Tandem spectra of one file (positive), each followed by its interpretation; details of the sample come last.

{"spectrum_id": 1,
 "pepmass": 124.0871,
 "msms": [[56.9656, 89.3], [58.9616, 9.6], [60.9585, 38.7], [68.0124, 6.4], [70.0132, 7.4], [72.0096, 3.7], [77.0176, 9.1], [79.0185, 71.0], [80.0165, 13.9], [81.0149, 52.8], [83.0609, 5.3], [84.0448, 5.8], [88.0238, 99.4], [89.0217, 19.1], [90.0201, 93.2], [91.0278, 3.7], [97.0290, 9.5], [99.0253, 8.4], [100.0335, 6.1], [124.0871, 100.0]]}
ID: Ion formula probably C6H10N3+. A better scan would help confirm this. Some main peaks are unassigned, so the spectrum may be mixed. Eluted at 10.7 min.

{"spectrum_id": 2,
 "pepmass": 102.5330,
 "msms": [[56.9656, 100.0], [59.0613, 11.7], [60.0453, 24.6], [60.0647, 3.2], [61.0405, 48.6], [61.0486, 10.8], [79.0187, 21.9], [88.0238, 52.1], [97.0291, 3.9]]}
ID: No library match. Formula: undetermined. Eluted at 10.7 min.

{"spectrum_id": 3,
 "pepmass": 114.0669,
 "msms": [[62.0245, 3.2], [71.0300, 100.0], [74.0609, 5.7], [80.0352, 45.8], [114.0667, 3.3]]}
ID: Ion formula probably C4H8N3O+. Some main peaks are unassigned, so the spectrum may be mixed. Eluted at 10.8 min.

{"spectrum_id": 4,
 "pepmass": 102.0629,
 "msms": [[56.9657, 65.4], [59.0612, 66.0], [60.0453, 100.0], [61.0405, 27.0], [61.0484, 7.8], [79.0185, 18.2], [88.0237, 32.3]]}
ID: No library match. Formula: undetermined. Eluted at 10.8 min.

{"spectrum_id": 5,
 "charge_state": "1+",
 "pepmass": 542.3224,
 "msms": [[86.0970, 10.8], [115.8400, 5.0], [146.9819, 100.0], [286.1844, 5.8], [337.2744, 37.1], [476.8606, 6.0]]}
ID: Likely formula C26H50NO7P ([M+Na]+, ion C26H50NNaO7P+). A better scan would help confirm this. Eluted at 10.8 min.
Fragment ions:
- m/z 146.9819 C2H5NaO4P+
- m/z 86.0970 C5H12N+

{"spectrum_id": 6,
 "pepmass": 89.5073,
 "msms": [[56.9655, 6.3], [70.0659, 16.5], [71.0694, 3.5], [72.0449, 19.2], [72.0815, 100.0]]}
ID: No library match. Formula: undetermined. Eluted at 10.8 min.

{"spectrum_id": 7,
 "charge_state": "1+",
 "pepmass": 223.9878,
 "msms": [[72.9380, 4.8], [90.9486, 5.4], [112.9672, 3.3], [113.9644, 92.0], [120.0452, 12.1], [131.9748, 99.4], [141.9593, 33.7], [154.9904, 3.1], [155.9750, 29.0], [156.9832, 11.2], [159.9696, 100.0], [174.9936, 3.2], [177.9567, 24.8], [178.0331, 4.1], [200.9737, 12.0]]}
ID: Likely inorganic or metal-containing ion. Eluted at 10.8 min.

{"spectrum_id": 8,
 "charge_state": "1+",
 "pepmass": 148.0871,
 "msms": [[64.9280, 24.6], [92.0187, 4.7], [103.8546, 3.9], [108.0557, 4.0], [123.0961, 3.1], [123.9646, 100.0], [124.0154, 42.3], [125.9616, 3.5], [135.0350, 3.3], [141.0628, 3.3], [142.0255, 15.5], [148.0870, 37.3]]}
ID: Ion formula probably C8H10N3+. Another ion of the same compound would help confirm this. Some main peaks are unassigned, so the spectrum may be mixed. Eluted at 10.9 min.

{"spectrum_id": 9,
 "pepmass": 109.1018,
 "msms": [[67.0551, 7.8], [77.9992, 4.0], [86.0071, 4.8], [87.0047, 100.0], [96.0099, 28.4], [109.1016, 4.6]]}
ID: Ion formula probably C8H13+. May be an in-source fragment. Some main peaks are unassigned, so the spectrum may be mixed. Eluted at 10.9 min.

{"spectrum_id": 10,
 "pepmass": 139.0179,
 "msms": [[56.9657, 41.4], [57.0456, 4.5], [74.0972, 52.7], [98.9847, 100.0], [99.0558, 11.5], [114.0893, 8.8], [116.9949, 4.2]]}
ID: Likely inorganic or metal-containing ion. Eluted at 10.9 min.

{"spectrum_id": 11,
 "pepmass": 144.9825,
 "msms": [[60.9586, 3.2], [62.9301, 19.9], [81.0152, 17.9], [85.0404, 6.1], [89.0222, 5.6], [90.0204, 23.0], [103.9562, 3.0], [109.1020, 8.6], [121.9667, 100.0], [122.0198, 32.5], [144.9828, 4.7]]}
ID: Likely inorganic or metal-containing ion. Eluted at 10.9 min.

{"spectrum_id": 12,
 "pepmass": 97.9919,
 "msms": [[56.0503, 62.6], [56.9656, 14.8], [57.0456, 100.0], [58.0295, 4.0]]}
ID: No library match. Formula: undetermined. Eluted at 10.9 min.

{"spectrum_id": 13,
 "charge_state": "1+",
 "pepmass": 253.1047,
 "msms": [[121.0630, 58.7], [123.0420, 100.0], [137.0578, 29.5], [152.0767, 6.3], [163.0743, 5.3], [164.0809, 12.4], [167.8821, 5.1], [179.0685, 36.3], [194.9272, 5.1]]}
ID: Ion formula probably C11H18NaO5+. Eluted at 11.0 min.
Fragment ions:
- m/z 179.0685 C8H12NaO3+ (loss of C3H6O2)
- m/z 163.0743 C8H12NaO2+ (loss of C3H6O3)
- m/z 137.0578 C6H10NaO2+
- m/z 123.0420 C5H8NaO2+
- m/z 121.0630 C6H10NaO+

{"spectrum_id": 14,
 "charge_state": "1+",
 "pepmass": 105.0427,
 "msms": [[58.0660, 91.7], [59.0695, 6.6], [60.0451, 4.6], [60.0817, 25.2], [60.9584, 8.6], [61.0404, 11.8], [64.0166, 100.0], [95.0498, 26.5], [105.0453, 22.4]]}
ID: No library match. Formula: undetermined. Eluted at 11.0 min.

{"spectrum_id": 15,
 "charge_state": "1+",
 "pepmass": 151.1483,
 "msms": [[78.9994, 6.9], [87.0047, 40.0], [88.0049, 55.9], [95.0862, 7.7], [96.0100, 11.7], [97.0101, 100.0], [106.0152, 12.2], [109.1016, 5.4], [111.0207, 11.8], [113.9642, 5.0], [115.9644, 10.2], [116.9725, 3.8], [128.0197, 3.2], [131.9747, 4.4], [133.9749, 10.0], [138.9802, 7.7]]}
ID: Ion formula probably C11H19+. This spectrum alone may not be enough to confirm it. Some main peaks are unassigned, so the spectrum may be mixed. Eluted at 11.1 min.

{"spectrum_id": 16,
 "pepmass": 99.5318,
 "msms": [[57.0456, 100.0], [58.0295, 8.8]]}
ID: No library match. Formula: undetermined. Eluted at 11.1 min.

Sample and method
Species: Equus caballus
Study design: Plasma from Arabian horses with equine metabolic syndrome (obesity, hyperinsulinemia) and matched controls was profiled by untargeted LC-MS to find metabolic markers. Groups are control, EMS and EMS treated.
Sample: method: dd-MS2 acquisition; material: blood plasma; health: equine metabolic syndrome (EMS treated group)
Dataset: Metabolomics Workbench ST000244 - GNPS - Metabolomic Diagnosis in Horse
Accession: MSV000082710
